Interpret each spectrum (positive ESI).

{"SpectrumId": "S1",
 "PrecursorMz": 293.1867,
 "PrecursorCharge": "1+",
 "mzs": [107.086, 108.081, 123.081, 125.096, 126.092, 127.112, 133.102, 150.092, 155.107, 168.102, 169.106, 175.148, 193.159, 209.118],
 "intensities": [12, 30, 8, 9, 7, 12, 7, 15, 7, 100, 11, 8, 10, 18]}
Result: Composition C16H25N2O3+; not identified further. This scan alone may not settle the call. Confidence 0.96. Elutes at 214 s.
Peaks:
209.118 C12H17O3+ (C4H8N2 lost)
193.159 C13H21O+
175.148 C13H19+
168.102 C9H14NO2+
155.107 C9H15O2+
150.092 C9H12NO+
133.102 C10H13+
127.112 C8H15O+
126.092 C7H12NO+
125.096 C8H13O+
123.081 C8H11O+
108.081 C7H10N+
107.086 C8H11+

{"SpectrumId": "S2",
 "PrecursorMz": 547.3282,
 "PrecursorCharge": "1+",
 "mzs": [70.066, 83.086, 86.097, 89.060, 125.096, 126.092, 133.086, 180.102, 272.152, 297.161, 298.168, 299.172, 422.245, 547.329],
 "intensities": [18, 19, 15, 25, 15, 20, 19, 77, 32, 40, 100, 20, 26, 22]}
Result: C32H43N4O4+; most likely C32H42N4O4 as [M+H]+. No structure assigned. This scan alone may not settle the call. Confidence 0.71. Elutes at 215 s.
Peaks:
547.329 C32H43N4O4+ precursor
422.245 C25H32N3O3+
298.168 C18H22N2O2+•
297.161 C18H21N2O2+
272.152 C16H20N2O2+•
180.102 C10H14NO2+
126.092 C7H12NO+
125.096 C8H13O+
86.097 C5H12N+
83.086 C6H11+
70.066 C4H8N+

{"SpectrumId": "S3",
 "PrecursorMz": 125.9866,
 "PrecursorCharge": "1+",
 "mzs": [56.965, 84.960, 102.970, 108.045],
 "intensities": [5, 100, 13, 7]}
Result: Reads as calcium adduct ion (CaC3H4NO2+). Confidence 0.65. Elutes at 217 s.

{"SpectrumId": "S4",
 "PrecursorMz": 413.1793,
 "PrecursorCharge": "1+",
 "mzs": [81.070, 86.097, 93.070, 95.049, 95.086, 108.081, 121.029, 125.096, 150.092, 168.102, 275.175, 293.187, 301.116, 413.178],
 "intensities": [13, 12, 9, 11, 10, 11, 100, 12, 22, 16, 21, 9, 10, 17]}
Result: By mass alone: 150.092 C9H12NO+, 125.096 C8H13O+, 108.081 C7H10N+, 95.086 C7H11+, 95.049 C6H7O+, 93.070 C7H9+, 86.097 C5H12N+, 81.070 C6H9+. Elutes at 213 s.

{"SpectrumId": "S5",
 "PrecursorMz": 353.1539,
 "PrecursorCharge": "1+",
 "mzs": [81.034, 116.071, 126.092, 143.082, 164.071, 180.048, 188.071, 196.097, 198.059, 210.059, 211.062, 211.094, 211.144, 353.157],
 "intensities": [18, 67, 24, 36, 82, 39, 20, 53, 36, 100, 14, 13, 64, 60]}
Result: By mass alone: 143.082 C6H11N2O2+, 126.092 C7H12NO+, 116.071 C5H10NO2+, 81.034 C5H5O+. Formula candidates: C17H25N2O4S+ 0.25. Elutes at 212 s.

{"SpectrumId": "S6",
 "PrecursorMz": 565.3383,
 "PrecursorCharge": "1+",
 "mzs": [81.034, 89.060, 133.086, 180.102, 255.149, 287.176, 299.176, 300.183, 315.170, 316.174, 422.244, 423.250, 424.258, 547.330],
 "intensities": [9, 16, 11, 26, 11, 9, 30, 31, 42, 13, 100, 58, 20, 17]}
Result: Best ion formula, uncertain: C32H45N4O5+. This scan alone may not settle the call. Confidence 0.76. Elutes at 215 s.
Peaks:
547.330 C32H43N4O4+ (H2O lost)
422.244 C25H32N3O3+
315.170 C18H23N2O3+
300.183 C18H24N2O2+•
299.176 C18H23N2O2+
287.176 C17H23N2O2+
255.149 C16H19N2O+
180.102 C10H14NO2+
81.034 C5H5O+

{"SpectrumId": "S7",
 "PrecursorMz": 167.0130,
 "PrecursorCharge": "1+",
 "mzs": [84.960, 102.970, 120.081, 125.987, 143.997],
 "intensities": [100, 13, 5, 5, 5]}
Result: Reads as inorganic or metal-containing ion. Confidence 0.80. Elutes at 217 s.

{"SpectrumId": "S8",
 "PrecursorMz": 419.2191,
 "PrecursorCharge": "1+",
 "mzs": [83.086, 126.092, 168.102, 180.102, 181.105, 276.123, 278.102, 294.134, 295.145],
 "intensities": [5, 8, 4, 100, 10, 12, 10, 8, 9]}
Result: Best ion formula, uncertain: C22H31N2O6+. Another ion of the same compound would help confirm this. Confidence 0.52. Elutes at 212 s.
Peaks:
294.134 C15H20NO5+
278.102 C14H16NO5+
276.123 C15H18NO4+
180.102 C10H14NO2+
168.102 C9H14NO2+
126.092 C7H12NO+
83.086 C6H11+

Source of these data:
Organism or sample type: Homo sapiens
MS platform: Q Exactive
Study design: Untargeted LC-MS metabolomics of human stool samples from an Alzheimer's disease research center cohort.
Material: stool
Project: U19 Stanford ADRC Samples
